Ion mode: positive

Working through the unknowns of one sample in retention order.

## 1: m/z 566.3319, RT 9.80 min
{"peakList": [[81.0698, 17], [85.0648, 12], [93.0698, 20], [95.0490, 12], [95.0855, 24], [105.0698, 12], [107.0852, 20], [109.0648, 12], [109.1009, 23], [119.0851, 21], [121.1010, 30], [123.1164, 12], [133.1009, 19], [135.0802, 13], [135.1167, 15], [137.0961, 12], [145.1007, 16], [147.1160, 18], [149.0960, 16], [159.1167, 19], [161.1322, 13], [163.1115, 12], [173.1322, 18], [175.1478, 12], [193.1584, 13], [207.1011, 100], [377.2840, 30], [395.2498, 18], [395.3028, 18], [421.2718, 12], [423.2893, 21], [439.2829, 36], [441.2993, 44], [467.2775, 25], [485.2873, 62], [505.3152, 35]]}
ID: Likely formula C30H44O9 ([M+NH4]+, ion C30H48NO9+).
Assigned peaks: 81.0698 C6H9+ | 85.0648 C5H9O+ | 93.0698 C7H9+ | 95.0490 C6H7O+ | 95.0855 C7H11+ | 105.0698 C8H9+ | 107.0852 C8H11+ | 109.0648 C7H9O+ | 109.1009 C8H13+ | 119.0851 C9H11+ | 123.1164 C9H15+ | 135.1167 C10H15+ | 137.0961 C9H13O+ | 147.1160 C11H15+ | 149.0960 C10H13O+ | 161.1322 C12H17+ | 163.1115 C11H15O+ | 173.1322 C13H17+ | 175.1478 C13H19+ | 193.1584 C13H21O+ | 207.1011 C12H15O3+ | 377.2840 C27H37O+ | 395.3028 C23H41NO4+• | 421.2718 C28H37O3+ | 423.2893 C28H39O3+ | 439.2829 C28H39O4+ | 441.2993 C28H41O4+ | 467.2775 C29H39O5+ | 505.3152 C29H45O7+

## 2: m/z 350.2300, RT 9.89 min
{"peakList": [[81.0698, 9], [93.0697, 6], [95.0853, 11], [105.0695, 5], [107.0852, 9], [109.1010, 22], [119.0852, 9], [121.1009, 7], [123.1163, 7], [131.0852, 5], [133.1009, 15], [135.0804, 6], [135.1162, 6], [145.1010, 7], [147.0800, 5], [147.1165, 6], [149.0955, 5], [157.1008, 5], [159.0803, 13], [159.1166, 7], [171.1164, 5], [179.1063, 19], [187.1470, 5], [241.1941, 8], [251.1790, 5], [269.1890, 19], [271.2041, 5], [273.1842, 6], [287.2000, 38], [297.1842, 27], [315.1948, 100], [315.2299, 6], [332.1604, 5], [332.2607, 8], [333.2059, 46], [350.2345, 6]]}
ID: By mass alone: 147.1165 C11H15+, 135.1162 C10H15+, 123.1163 C9H15+, 119.0852 C9H11+, 109.1010 C8H13+, 107.0852 C8H11+, 95.0853 C7H11+, 93.0697 C7H9+, 81.0698 C6H9+. No formula scored well. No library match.

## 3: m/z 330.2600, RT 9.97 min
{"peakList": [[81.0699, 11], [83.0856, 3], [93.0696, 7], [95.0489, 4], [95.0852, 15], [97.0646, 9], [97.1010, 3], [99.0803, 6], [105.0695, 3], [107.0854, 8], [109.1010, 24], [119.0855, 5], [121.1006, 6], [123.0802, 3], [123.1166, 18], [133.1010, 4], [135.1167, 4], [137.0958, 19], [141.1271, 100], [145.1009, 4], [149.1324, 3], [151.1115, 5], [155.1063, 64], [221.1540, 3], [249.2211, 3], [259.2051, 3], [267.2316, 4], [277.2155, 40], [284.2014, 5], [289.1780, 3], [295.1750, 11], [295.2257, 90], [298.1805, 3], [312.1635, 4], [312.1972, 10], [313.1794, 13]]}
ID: By mass alone: 123.1166 C9H15+, 109.1010 C8H13+, 107.0854 C8H11+, 99.0803 C6H11O+, 97.0646 C6H9O+, 95.0852 C7H11+, 93.0696 C7H9+, 81.0699 C6H9+. No formula scored well. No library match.

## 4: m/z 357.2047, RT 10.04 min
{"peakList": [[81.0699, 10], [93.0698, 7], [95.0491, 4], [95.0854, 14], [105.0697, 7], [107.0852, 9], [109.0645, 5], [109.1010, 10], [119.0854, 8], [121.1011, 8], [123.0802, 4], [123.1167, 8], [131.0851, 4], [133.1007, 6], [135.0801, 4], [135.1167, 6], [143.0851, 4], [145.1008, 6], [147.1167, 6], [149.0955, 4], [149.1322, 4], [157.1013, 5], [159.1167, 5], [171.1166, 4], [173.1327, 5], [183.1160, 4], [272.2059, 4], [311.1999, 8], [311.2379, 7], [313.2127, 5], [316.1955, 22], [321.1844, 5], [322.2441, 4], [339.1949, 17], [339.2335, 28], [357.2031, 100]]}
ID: Tentative composition C20H30NaO4+.
Assigned peaks: 81.0699 C6H9+ | 93.0698 C7H9+ | 95.0491 C6H7O+ | 95.0854 C7H11+ | 105.0697 C8H9+ | 107.0852 C8H11+ | 109.0645 C7H9O+ | 109.1010 C8H13+ | 119.0854 C9H11+ | 123.1167 C9H15+ | 131.0851 C10H11+ | 135.1167 C10H15+ | 143.0851 C11H11+ | 147.1167 C11H15+ | 149.0955 C10H13O+ | 149.1322 C11H17+ | 157.1013 C12H13+ | 171.1166 C13H15+ | 173.1327 C13H17+ | 183.1160 C14H15+ | 313.2127 C19H30NaO2+ | 357.2031 C20H30NaO4+ precursor

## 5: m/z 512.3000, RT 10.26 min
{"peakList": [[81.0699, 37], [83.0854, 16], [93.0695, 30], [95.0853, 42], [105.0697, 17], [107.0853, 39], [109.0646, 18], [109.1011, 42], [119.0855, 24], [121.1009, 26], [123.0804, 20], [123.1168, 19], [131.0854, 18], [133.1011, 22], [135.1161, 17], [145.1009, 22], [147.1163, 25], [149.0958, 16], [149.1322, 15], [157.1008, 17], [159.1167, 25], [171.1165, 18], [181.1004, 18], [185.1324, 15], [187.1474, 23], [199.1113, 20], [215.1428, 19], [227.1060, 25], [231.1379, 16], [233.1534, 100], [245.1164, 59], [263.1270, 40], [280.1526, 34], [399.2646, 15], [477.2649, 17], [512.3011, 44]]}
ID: Tentative composition C30H42NO6+.
Assigned peaks: 81.0699 C6H9+ | 83.0854 C6H11+ | 93.0695 C7H9+ | 95.0853 C7H11+ | 105.0697 C8H9+ | 107.0853 C8H11+ | 109.0646 C7H9O+ | 109.1011 C8H13+ | 119.0855 C9H11+ | 123.1168 C9H15+ | 131.0854 C10H11+ | 135.1161 C10H15+ | 147.1163 C11H15+ | 149.0958 C10H13O+ | 149.1322 C11H17+ | 157.1008 C12H13+ | 171.1165 C13H15+ | 181.1004 C14H13+ | 185.1324 C14H17+ | 187.1474 C14H19+ | 199.1113 C14H15O+ | 215.1428 C15H19O+ | 227.1060 C15H15O2+ | 231.1379 C15H19O2+ | 233.1534 C15H21O2+ | 245.1164 C15H17O3+ | 263.1270 C15H19O4+ | 512.3011 C30H42NO6+ precursor

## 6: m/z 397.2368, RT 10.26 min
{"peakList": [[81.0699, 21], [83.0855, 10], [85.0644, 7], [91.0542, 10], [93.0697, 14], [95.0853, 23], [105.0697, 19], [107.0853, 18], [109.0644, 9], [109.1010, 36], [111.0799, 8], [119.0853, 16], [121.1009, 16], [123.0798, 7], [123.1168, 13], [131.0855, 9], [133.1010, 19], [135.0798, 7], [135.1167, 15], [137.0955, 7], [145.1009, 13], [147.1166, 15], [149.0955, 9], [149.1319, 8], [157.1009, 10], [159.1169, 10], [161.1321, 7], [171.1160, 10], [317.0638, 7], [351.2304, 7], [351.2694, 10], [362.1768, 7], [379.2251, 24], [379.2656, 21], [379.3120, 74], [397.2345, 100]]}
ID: Ion formula C25H33O4+; adduct and structure open.
Assigned peaks: 81.0699 C6H9+ | 83.0855 C6H11+ | 85.0644 C5H9O+ | 91.0542 C7H7+ | 93.0697 C7H9+ | 95.0853 C7H11+ | 105.0697 C8H9+ | 107.0853 C8H11+ | 109.0644 C7H9O+ | 109.1010 C8H13+ | 111.0799 C7H11O+ | 119.0853 C9H11+ | 123.1168 C9H15+ | 131.0855 C10H11+ | 135.1167 C10H15+ | 137.0955 C9H13O+ | 147.1166 C11H15+ | 149.0955 C10H13O+ | 149.1319 C11H17+ | 157.1009 C12H13+ | 161.1321 C12H17+ | 171.1160 C13H15+ | 351.2304 C24H31O2+ | 379.2251 C25H31O3+ | 397.2345 C25H33O4+ precursor

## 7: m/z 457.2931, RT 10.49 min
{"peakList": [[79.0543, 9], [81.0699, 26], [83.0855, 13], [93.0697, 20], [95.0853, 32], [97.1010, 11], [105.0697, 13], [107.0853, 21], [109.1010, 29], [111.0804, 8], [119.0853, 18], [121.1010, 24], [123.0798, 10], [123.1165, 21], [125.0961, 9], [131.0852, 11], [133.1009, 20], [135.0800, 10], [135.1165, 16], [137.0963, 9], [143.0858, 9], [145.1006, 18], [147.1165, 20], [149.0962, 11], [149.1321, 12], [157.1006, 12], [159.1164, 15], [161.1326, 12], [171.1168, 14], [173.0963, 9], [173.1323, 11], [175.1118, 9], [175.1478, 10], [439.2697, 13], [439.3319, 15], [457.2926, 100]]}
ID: Tentative composition C20H45N2O7S+. Another ion of the same compound would help confirm this.
Assigned peaks: 79.0543 C6H7+ | 81.0699 C6H9+ | 83.0855 C6H11+ | 93.0697 C7H9+ | 95.0853 C7H11+ | 97.1010 C7H13+ | 105.0697 C8H9+ | 107.0853 C8H11+ | 109.1010 C8H13+ | 111.0804 C7H11O+ | 119.0853 C9H11+ | 123.1165 C9H15+ | 125.0961 C8H13O+ | 131.0852 C10H11+ | 135.1165 C10H15+ | 137.0963 C9H13O+ | 143.0858 C11H11+ | 147.1165 C11H15+ | 149.0962 C10H13O+ | 149.1321 C11H17+ | 157.1006 C12H13+ | 161.1326 C12H17+ | 171.1168 C13H15+ | 173.0963 C12H13O+ | 173.1323 C13H17+ | 175.1118 C12H15O+ | 175.1478 C13H19+ | 457.2926 C20H45N2O7S+ precursor

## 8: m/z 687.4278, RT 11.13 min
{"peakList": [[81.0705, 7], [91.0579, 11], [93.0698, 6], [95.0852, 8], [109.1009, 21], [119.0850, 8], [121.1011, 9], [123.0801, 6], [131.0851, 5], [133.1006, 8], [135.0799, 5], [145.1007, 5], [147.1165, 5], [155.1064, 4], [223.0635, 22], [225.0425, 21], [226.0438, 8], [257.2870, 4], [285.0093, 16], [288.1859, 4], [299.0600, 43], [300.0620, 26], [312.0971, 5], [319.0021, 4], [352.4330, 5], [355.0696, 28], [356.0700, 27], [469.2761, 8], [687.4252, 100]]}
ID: By mass alone: 155.1064 C9H15O2+, 147.1165 C11H15+, 131.0851 C10H11+, 119.0850 C9H11+, 109.1009 C8H13+, 95.0852 C7H11+, 93.0698 C7H9+. No formula scored well. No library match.

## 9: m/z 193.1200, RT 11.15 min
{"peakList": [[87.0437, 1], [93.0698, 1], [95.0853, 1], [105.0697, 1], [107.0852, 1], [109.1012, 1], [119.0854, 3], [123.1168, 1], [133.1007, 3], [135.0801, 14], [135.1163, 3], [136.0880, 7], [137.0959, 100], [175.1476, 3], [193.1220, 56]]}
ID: By mass alone: 137.0959 C9H13O+. No formula scored well. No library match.

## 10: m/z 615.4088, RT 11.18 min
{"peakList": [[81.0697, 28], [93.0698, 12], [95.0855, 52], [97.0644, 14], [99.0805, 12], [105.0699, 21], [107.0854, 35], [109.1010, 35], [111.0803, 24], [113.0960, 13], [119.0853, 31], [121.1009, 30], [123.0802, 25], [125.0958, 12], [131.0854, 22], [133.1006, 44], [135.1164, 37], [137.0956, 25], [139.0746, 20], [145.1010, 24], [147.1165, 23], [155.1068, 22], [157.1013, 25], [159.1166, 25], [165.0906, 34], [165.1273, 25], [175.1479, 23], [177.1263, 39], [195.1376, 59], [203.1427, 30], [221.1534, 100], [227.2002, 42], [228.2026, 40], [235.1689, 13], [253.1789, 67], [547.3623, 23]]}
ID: Formula candidates: C33H59O10+ 0.54. Top candidate: [M+H]+ of C33H58O10. Assuming C33H59O10+: peaks explained: 547.3623 C32H51O7+, 253.1789 C15H25O3+, 235.1689 C15H23O2+, 227.2002 C14H27O2+, 221.1534 C14H21O2+, 203.1427 C14H19O+, 195.1376 C12H19O2+, 177.1263 C12H17O+, 175.1479 C13H19+, 165.1273 C11H17O+, 165.0906 C10H13O2+, 157.1013 C12H13+, 155.1068 C9H15O2+, 147.1165 C11H15+, 139.0746 C8H11O2+, 137.0956 C9H13O+, 135.1164 C10H15+, 131.0854 C10H11+, 125.0958 C8H13O+, 119.0853 C9H11+, 113.0960 C7H13O+, 111.0803 C7H11O+, 109.1010 C8H13+, 107.0854 C8H11+, 105.0699 C8H9+, 99.0805 C6H11O+, 97.0644 C6H9O+, 95.0855 C7H11+, 93.0698 C7H9+, 81.0697 C6H9+. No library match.

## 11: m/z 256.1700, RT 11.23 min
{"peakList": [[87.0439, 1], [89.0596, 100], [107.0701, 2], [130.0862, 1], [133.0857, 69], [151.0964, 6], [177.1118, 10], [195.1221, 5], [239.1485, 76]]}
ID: No formula scored well. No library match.

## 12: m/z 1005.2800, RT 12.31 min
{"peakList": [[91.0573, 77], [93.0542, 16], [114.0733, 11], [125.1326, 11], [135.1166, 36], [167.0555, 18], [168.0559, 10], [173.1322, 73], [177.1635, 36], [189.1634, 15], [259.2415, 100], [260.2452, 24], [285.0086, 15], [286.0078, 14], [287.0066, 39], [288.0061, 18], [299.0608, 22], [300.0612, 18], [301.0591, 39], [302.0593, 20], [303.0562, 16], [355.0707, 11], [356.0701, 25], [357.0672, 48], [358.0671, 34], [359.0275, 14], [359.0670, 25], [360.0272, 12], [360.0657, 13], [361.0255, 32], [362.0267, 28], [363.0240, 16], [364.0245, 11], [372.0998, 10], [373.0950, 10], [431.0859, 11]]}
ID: By mass alone: 173.1322 C13H17+, 135.1166 C10H15+, 125.1326 C9H17+, 93.0542 C3H9O3+. No formula scored well. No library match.

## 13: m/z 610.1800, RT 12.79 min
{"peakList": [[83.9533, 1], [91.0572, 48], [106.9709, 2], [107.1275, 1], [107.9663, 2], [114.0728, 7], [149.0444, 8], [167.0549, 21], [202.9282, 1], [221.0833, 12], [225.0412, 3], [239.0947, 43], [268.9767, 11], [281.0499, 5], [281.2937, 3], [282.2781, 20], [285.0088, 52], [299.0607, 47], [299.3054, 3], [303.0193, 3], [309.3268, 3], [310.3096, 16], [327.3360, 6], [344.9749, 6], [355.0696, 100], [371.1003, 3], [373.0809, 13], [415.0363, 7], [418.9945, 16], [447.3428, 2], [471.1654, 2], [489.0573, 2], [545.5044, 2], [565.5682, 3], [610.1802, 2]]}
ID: Likely siloxane background ion.

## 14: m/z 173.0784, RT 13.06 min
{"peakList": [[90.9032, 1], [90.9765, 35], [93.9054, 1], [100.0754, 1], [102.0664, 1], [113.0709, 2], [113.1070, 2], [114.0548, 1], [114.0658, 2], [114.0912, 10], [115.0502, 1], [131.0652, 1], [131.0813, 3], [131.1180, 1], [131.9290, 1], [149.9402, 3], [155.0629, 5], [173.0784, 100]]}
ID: By mass alone: 131.0813 C5H11N2O2+, 114.0658 C4H8N3O+, 113.0709 C5H9N2O+. No formula scored well. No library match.

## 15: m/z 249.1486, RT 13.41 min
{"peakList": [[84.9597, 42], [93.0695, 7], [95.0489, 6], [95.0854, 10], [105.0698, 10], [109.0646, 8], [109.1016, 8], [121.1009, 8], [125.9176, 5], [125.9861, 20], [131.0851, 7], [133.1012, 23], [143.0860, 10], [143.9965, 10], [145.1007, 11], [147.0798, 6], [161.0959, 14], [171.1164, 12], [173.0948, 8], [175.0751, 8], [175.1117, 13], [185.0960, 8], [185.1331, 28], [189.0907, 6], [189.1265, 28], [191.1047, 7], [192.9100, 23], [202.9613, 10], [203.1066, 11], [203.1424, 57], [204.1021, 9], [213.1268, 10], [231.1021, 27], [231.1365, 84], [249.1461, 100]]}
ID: Losses from the precursor: CH2O2 to 203.1424, C2H6O to 203.1066, C2H4O2 to 189.1265, CH2O2 + H2O to 185.1331. By mass alone: 171.1164 C13H15+, 147.0798 C10H11O+, 131.0851 C10H11+, 109.0646 C7H9O+, 105.0698 C8H9+, 95.0854 C7H11+, 95.0489 C6H7O+, 93.0695 C7H9+. No formula scored well. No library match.
